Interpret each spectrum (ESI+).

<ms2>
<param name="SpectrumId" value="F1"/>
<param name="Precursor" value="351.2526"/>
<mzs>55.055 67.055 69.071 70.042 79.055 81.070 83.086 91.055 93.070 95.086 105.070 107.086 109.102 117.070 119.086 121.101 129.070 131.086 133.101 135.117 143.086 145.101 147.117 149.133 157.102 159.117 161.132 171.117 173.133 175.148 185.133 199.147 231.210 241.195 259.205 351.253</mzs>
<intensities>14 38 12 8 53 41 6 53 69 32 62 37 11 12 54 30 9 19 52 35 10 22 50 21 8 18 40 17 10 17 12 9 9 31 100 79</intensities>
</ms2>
Tentatively the lipid MG 18:4 (C21H34O4, [M+H]+). Energy setting: 27.5.
Peak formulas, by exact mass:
55.055 = C4H7+
67.055 = C5H7+
69.071 = C5H9+
79.055 = C6H7+
81.070 = C6H9+
83.086 = C6H11+
91.055 = C7H7+
93.070 = C7H9+
95.086 = C7H11+
105.070 = C8H9+
107.086 = C8H11+
109.102 = C8H13+
117.070 = C9H9+
119.086 = C9H11+
121.101 = C9H13+
129.070 = C10H9+
131.086 = C10H11+
133.101 = C10H13+
135.117 = C10H15+
143.086 = C11H11+
145.101 = C11H13+
147.117 = C11H15+
149.133 = C11H17+
157.102 = C12H13+ (loss of C9H22O4)
159.117 = C12H15+ (loss of C9H20O4)
161.132 = C12H17+ (loss of C9H18O4)
171.117 = C13H15+ (loss of C8H20O4)
173.133 = C13H17+ (loss of C8H18O4)
175.148 = C13H19+ (loss of C8H16O4)
185.133 = C14H17+ (loss of C7H18O4)
231.210 = C17H27+ (loss of C4H8O4)
241.195 = C18H25+ (loss of C3H10O4)
259.205 = C18H27O+ (loss of C3H8O3)
351.253 = precursor

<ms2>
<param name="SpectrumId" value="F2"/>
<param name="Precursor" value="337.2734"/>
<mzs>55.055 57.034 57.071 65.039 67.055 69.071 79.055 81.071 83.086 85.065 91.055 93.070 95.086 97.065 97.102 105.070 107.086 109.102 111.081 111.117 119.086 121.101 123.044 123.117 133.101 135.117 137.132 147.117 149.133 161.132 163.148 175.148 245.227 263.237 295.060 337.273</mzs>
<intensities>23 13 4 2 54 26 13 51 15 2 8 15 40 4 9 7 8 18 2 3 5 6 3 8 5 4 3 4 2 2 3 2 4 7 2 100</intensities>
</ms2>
Probably MG 18:2, C21H38O4, as [M+H-H2O]+. Energy setting: 27.5.
Peak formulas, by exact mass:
55.055 = C4H7+
57.034 = C3H5O+
57.071 = C4H9+
67.055 = C5H7+
69.071 = C5H9+
79.055 = C6H7+
81.071 = C6H9+
83.086 = C6H11+
91.055 = C7H7+
93.070 = C7H9+
95.086 = C7H11+
97.065 = C6H9O+
97.102 = C7H13+
105.070 = C8H9+
107.086 = C8H11+
109.102 = C8H13+
111.117 = C8H15+
119.086 = C9H11+
121.101 = C9H13+
123.044 = C7H7O2+
123.117 = C9H15+
133.101 = C10H13+
135.117 = C10H15+
137.132 = C10H17+
147.117 = C11H15+ (loss of C10H22O3)
149.133 = C11H17+ (loss of C10H20O3)
161.132 = C12H17+ (loss of C9H20O3)
163.148 = C12H19+ (loss of C9H18O3)
245.227 = C18H29+ (loss of C3H8O3)
263.237 = C18H31O+ (loss of C3H6O2)
337.273 = precursor

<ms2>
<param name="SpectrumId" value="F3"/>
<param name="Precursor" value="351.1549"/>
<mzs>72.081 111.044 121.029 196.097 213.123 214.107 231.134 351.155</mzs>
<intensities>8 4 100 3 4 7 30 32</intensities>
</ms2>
Best ion formula, uncertain: C17H23N2O6+. Energy setting: 27.5.
Peak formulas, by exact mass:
72.081 = C4H10N+
121.029 = C7H5O2+
213.123 = C10H17N2O3+ (loss of C7H6O3)
214.107 = C10H16NO4+ (loss of C7H7NO2)
231.134 = C10H19N2O4+ (loss of C7H4O2)
351.155 = precursor

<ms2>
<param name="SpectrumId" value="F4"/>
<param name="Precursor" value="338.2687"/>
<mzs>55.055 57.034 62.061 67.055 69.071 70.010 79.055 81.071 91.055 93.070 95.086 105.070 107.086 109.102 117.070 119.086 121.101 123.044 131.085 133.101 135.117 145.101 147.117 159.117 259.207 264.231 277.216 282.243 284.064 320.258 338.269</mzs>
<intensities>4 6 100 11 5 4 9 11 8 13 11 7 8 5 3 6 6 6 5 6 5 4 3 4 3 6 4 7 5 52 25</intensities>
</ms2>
Tentatively the lipid NAE 18:3;O (C20H35NO3, [M+H]+). Energy setting: 27.5.
Peak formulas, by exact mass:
55.055 = C4H7+
57.034 = C3H5O+
62.061 = C2H8NO+
67.055 = C5H7+
69.071 = C5H9+
79.055 = C6H7+
81.071 = C6H9+
91.055 = C7H7+
93.070 = C7H9+
95.086 = C7H11+
105.070 = C8H9+
107.086 = C8H11+
109.102 = C8H13+
119.086 = C9H11+
121.101 = C9H13+
123.044 = C7H7O2+
131.085 = C10H11+
133.101 = C10H13+
135.117 = C10H15+
264.231 = C17H30NO+ (loss of C3H6O2)
282.243 = C17H32NO2+ (loss of C3H4O)
320.258 = C20H34NO2+ (loss of H2O)
338.269 = precursor

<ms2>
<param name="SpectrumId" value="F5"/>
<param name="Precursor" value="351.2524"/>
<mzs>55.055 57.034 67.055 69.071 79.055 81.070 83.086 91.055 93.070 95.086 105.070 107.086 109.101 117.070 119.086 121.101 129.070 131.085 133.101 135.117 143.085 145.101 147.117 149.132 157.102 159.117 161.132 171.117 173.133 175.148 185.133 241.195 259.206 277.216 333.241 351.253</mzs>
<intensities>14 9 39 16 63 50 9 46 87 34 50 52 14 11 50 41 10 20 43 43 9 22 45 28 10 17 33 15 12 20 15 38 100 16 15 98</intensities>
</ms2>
Ion C21H35O4+, likely [M+H]+ of C21H34O4; structure open. Energy setting: 27.5.
Peak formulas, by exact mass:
55.055 = C4H7+
57.034 = C3H5O+
67.055 = C5H7+
69.071 = C5H9+
79.055 = C6H7+
81.070 = C6H9+
83.086 = C6H11+
91.055 = C7H7+
93.070 = C7H9+
95.086 = C7H11+
105.070 = C8H9+
107.086 = C8H11+
109.101 = C8H13+
117.070 = C9H9+
119.086 = C9H11+
121.101 = C9H13+
129.070 = C10H9+
131.085 = C10H11+
133.101 = C10H13+
135.117 = C10H15+
143.085 = C11H11+
145.101 = C11H13+
147.117 = C11H15+
149.132 = C11H17+
157.102 = C12H13+ (loss of C9H22O4)
159.117 = C12H15+ (loss of C9H20O4)
161.132 = C12H17+ (loss of C9H18O4)
171.117 = C13H15+ (loss of C8H20O4)
173.133 = C13H17+ (loss of C8H18O4)
175.148 = C13H19+ (loss of C8H16O4)
185.133 = C14H17+ (loss of C7H18O4)
241.195 = C18H25+ (loss of C3H10O4)
259.206 = C18H27O+ (loss of C3H8O3)
277.216 = C18H29O2+ (loss of C3H6O2)
351.253 = precursor

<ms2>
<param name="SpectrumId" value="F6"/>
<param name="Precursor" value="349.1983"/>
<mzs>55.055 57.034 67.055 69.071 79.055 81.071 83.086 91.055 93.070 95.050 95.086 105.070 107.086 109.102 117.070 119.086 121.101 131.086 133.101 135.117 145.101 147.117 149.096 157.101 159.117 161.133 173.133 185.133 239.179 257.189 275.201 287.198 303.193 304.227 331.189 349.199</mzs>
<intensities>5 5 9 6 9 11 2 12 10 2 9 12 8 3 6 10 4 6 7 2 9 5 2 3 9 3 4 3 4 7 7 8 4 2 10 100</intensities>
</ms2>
Ion C18H30NaO5+, likely [M+Na]+ of C18H30O5; structure open. Energy setting: 27.5.
Peak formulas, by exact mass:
55.055 = C4H7+
57.034 = C3H5O+
67.055 = C5H7+
69.071 = C5H9+
79.055 = C6H7+
81.071 = C6H9+
83.086 = C6H11+
91.055 = C7H7+
93.070 = C7H9+
95.050 = C6H7O+
95.086 = C7H11+
105.070 = C8H9+
107.086 = C8H11+
109.102 = C8H13+
117.070 = C9H9+
119.086 = C9H11+
121.101 = C9H13+
131.086 = C10H11+
133.101 = C10H13+
135.117 = C10H15+
145.101 = C11H13+
147.117 = C11H15+
149.096 = C10H13O+
157.101 = C12H13+ (loss of C6H17NaO5)
159.117 = C12H15+ (loss of C6H15NaO5)
161.133 = C12H17+ (loss of C6H13NaO5)
173.133 = C13H17+ (loss of C5H13NaO5)
185.133 = C14H17+ (loss of C4H13NaO5)
257.189 = C18H25O+ (loss of H5NaO4)
275.201 = C18H27O2+ (loss of H3NaO3)
287.198 = C17H28NaO2+ (loss of CH2O3)
303.193 = C17H28NaO3+ (loss of CH2O2)
331.189 = C18H28NaO4+ (loss of H2O)
349.199 = precursor

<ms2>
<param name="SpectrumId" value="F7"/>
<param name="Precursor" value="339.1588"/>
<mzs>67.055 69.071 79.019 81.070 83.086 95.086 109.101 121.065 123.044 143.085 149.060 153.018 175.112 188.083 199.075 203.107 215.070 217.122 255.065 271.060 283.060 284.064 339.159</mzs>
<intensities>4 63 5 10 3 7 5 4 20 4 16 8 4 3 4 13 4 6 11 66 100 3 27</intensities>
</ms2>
Best ion formula, uncertain: C21H23O4+. Energy setting: 27.5.

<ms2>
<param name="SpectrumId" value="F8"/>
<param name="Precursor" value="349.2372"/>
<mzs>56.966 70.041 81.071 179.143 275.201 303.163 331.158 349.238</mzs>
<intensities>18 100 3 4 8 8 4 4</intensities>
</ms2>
Best ion formula, uncertain: C21H33O4+. Energy setting: 27.5.
Peak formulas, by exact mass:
275.201 = C18H27O2+ (loss of C3H6O2)
349.238 = precursor
Ranked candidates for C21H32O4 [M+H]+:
Alfadolone, CC12CC(=O)C3C(CCC4CC(O)CCC43C)C1CCC2C(=O)CO: 0.26
something else: 0.74

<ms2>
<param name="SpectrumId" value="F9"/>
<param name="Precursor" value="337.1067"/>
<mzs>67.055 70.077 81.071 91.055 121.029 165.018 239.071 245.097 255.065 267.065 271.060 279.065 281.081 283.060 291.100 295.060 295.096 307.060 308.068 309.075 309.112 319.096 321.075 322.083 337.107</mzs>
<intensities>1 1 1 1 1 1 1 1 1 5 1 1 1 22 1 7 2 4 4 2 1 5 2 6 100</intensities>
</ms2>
Tentatively Alpinumisoflavone, CC1(C)C=Cc2c(cc3occ(-c4ccc(O)cc4)c(=O)c3c2O)O1 or a related isomer (C20H16O5, [M+H]+). Energy setting: 27.5.
Peak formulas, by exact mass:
67.055 = C5H7+
81.071 = C6H9+
121.029 = C7H5O2+
239.071 = C15H11O3+ (loss of C5H6O2)
245.097 = C18H13O+ (loss of C2H4O4)
267.065 = C16H11O4+ (loss of C4H6O)
279.065 = C17H11O4+ (loss of C3H6O)
281.081 = C17H13O4+ (loss of C3H4O)
283.060 = C16H11O5+ (loss of C4H6)
295.060 = C17H11O5+ (loss of C3H6)
295.096 = C18H15O4+ (loss of C2H2O)
307.060 = C18H11O5+ (loss of C2H6)
308.068 = C18H12O5+•
309.075 = C18H13O5+ (loss of C2H4)
309.112 = C19H17O4+ (loss of CO)
319.096 = C20H15O4+ (loss of H2O)
321.075 = C19H13O5+ (loss of CH4)
322.083 = C19H14O5+•
337.107 = precursor
Ranked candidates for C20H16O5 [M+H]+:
Alpinumisoflavone, CC1(C)C=Cc2c(cc3occ(-c4ccc(O)cc4)c(=O)c3c2O)O1: 0.22
something else: 0.78

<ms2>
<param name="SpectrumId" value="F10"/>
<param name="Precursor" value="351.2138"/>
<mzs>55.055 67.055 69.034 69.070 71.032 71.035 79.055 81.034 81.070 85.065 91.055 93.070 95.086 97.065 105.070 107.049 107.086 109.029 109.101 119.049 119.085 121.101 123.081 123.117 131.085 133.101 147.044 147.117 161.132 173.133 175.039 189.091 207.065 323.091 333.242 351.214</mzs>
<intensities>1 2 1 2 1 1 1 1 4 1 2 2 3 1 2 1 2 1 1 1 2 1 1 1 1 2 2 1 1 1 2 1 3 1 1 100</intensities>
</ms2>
Best ion formula, uncertain: C18H32NaO5+. This spectrum alone may not be enough to confirm it. Energy setting: 27.5.
Peak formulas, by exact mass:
55.055 = C4H7+
67.055 = C5H7+
69.034 = C4H5O+
69.070 = C5H9+
79.055 = C6H7+
81.034 = C5H5O+
81.070 = C6H9+
85.065 = C5H9O+
91.055 = C7H7+
93.070 = C7H9+
95.086 = C7H11+
97.065 = C6H9O+
105.070 = C8H9+
107.049 = C7H7O+
107.086 = C8H11+
109.029 = C6H5O2+
109.101 = C8H13+
119.049 = C8H7O+
119.085 = C9H11+
121.101 = C9H13+
123.081 = C8H11O+
123.117 = C9H15+
131.085 = C10H11+
133.101 = C10H13+
147.044 = C9H7O2+
147.117 = C11H15+
173.133 = C13H17+ (loss of C5H15NaO5)
189.091 = C12H13O2+ (loss of C6H19NaO3)
351.214 = precursor

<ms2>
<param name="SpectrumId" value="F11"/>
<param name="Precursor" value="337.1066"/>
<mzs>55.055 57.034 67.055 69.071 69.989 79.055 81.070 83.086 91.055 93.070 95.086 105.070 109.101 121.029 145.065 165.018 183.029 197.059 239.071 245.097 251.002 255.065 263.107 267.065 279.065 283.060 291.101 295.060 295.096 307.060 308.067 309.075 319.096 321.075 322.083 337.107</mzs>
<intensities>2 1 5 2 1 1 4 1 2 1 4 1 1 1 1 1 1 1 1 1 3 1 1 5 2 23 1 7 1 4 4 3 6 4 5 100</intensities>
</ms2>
Tentatively Alpinumisoflavone, CC1(C)C=Cc2c(cc3occ(-c4ccc(O)cc4)c(=O)c3c2O)O1 or a related isomer (C20H16O5, [M+H]+). Energy setting: 27.5.
Peak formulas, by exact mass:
55.055 = C4H7+
57.034 = C3H5O+
67.055 = C5H7+
69.071 = C5H9+
79.055 = C6H7+
81.070 = C6H9+
91.055 = C7H7+
93.070 = C7H9+
121.029 = C7H5O2+
165.018 = C8H5O4+ (loss of C12H12O)
239.071 = C15H11O3+ (loss of C5H6O2)
245.097 = C18H13O+ (loss of C2H4O4)
267.065 = C16H11O4+ (loss of C4H6O)
279.065 = C17H11O4+ (loss of C3H6O)
283.060 = C16H11O5+ (loss of C4H6)
295.060 = C17H11O5+ (loss of C3H6)
295.096 = C18H15O4+ (loss of C2H2O)
307.060 = C18H11O5+ (loss of C2H6)
308.067 = C18H12O5+•
309.075 = C18H13O5+ (loss of C2H4)
319.096 = C20H15O4+ (loss of H2O)
321.075 = C19H13O5+ (loss of CH4)
322.083 = C19H14O5+•
337.107 = precursor
Ranked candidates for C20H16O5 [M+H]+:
Alpinumisoflavone, CC1(C)C=Cc2c(cc3occ(-c4ccc(O)cc4)c(=O)c3c2O)O1: 0.22
something else: 0.78

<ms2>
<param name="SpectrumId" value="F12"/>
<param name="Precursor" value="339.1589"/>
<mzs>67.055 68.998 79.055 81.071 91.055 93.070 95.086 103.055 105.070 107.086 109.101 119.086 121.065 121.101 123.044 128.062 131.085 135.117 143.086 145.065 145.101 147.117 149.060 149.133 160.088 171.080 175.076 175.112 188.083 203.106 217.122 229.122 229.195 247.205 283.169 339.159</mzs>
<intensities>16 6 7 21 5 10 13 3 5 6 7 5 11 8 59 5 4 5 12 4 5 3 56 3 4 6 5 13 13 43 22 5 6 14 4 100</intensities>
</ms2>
Ion C21H23O4+, likely [M+H]+ of C21H22O4; structure open. Energy setting: 27.5.
Peak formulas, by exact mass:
67.055 = C5H7+
68.998 = C3HO2+
79.055 = C6H7+
81.071 = C6H9+
91.055 = C7H7+
93.070 = C7H9+
95.086 = C7H11+
103.055 = C8H7+
105.070 = C8H9+
107.086 = C8H11+
109.101 = C8H13+
119.086 = C9H11+
121.065 = C8H9O+
121.101 = C9H13+
123.044 = C7H7O2+
131.085 = C10H11+
135.117 = C10H15+
143.086 = C11H11+ (loss of C10H12O4)
145.065 = C10H9O+ (loss of C11H14O3)
145.101 = C11H13+ (loss of C10H10O4)
147.117 = C11H15+ (loss of C10H8O4)
149.060 = C9H9O2+ (loss of C12H14O2)
149.133 = C11H17+ (loss of C10H6O4)
171.080 = C12H11O+ (loss of C9H12O3)
175.076 = C11H11O2+ (loss of C10H12O2)
175.112 = C12H15O+ (loss of C9H8O3)
188.083 = C12H12O2+•
203.106 = C13H15O2+ (loss of C8H8O2)
217.122 = C14H17O2+ (loss of C7H6O2)
229.122 = C15H17O2+ (loss of C6H6O2)
283.169 = C19H23O2+ (loss of C2O2)
339.159 = precursor

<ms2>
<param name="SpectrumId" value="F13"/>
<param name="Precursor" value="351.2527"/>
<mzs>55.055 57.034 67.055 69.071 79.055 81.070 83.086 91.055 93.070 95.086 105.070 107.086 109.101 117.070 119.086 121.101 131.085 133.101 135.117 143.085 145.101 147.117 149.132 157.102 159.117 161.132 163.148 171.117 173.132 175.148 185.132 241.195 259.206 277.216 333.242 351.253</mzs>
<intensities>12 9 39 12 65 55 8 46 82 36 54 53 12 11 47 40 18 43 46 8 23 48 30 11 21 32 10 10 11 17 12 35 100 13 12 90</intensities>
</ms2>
Ion C21H35O4+, likely [M+H]+ of C21H34O4; structure open. Energy setting: 27.5.
Peak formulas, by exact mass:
55.055 = C4H7+
57.034 = C3H5O+
67.055 = C5H7+
69.071 = C5H9+
79.055 = C6H7+
81.070 = C6H9+
83.086 = C6H11+
91.055 = C7H7+
93.070 = C7H9+
95.086 = C7H11+
105.070 = C8H9+
107.086 = C8H11+
109.101 = C8H13+
117.070 = C9H9+
119.086 = C9H11+
121.101 = C9H13+
131.085 = C10H11+
133.101 = C10H13+
135.117 = C10H15+
143.085 = C11H11+
145.101 = C11H13+
147.117 = C11H15+
149.132 = C11H17+
157.102 = C12H13+ (loss of C9H22O4)
159.117 = C12H15+ (loss of C9H20O4)
161.132 = C12H17+ (loss of C9H18O4)
163.148 = C12H19+ (loss of C9H16O4)
171.117 = C13H15+ (loss of C8H20O4)
173.132 = C13H17+ (loss of C8H18O4)
175.148 = C13H19+ (loss of C8H16O4)
185.132 = C14H17+ (loss of C7H18O4)
241.195 = C18H25+ (loss of C3H10O4)
259.206 = C18H27O+ (loss of C3H8O3)
277.216 = C18H29O2+ (loss of C3H6O2)
333.242 = C21H33O3+ (loss of H2O)
351.253 = precursor

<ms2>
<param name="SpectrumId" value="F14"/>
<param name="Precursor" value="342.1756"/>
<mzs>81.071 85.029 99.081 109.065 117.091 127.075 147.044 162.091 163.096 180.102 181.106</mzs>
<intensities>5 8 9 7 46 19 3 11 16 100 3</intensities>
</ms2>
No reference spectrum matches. Tentative formulas, best first: C13H28NO9+ (score 0.86, explains 85%). The first would be C13H24O9 as [M+NH4]+. Under C13H28NO9+: fragments: 180.102 C10H14NO2+, 163.096 C7H15O4+, 162.091 C10H12NO+, 127.075 C7H11O2+, 117.091 C6H13O2+, 109.065 C7H9O+, 99.081 C6H11O+, 85.029 C4H5O2+, 81.071 C6H9+. Energy setting: 27.5.

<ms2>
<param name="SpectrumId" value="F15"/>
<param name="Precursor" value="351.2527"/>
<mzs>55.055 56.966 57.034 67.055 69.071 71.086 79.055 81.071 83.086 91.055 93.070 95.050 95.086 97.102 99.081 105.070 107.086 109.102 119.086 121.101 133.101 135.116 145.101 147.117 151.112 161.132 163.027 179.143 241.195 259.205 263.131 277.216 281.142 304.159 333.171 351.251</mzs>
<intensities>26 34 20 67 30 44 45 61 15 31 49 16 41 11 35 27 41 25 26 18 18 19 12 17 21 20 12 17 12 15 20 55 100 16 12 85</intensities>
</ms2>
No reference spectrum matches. No formula scored well. Small ions: 161.132 C12H17+, 151.112 C10H15O+, 147.117 C11H15+, 145.101 C11H13+, 135.116 C10H15+, 133.101 C10H13+, 121.101 C9H13+, 119.086 C9H11+, 109.102 C8H13+, 107.086 C8H11+, 105.070 C8H9+, 99.081 C6H11O+, 97.102 C7H13+, 95.086 C7H11+, 95.050 C6H7O+, 93.070 C7H9+, 91.055 C7H7+, 83.086 C6H11+, 81.071 C6H9+, 79.055 C6H7+. Energy setting: 27.5.

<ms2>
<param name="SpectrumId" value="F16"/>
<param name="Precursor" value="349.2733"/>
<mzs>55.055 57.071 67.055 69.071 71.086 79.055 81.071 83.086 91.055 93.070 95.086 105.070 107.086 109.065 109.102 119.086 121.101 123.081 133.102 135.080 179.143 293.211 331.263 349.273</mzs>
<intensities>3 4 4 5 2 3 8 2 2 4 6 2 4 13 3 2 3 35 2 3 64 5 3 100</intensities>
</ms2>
Tentatively 12,15-Epoxy-13,14-dimethyleicosa-10,12,14-trienoic acid, CCCCCc1oc(C=CCCCCCCCCC(=O)O)c(C)c1C or a related isomer (C22H36O3, [M+H]+). Likely class: Fatty Acyls. Energy setting: 27.5.
Peak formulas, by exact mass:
55.055 = C4H7+
57.071 = C4H9+
67.055 = C5H7+
69.071 = C5H9+
79.055 = C6H7+
81.071 = C6H9+
93.070 = C7H9+
95.086 = C7H11+
107.086 = C8H11+
109.065 = C7H9O+
109.102 = C8H13+
121.101 = C9H13+
123.081 = C8H11O+
135.080 = C9H11O+
179.143 = C12H19O+ (loss of C10H18O2)
293.211 = C18H29O3+ (loss of C4H8)
331.263 = C22H35O2+ (loss of H2O)
349.273 = precursor
Ranked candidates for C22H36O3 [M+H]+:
12,15-Epoxy-13,14-dimethyleicosa-10,12,14-trienoic acid, CCCCCc1oc(C=CCCCCCCCCC(=O)O)c(C)c1C: 0.55
something else: 0.45

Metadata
Species named by the depositors: Ormosia hosiei
MS platform: Q Exactive
Study: Reference metabolome of Ormosia hosiei, several tissues, redundant spectra removed
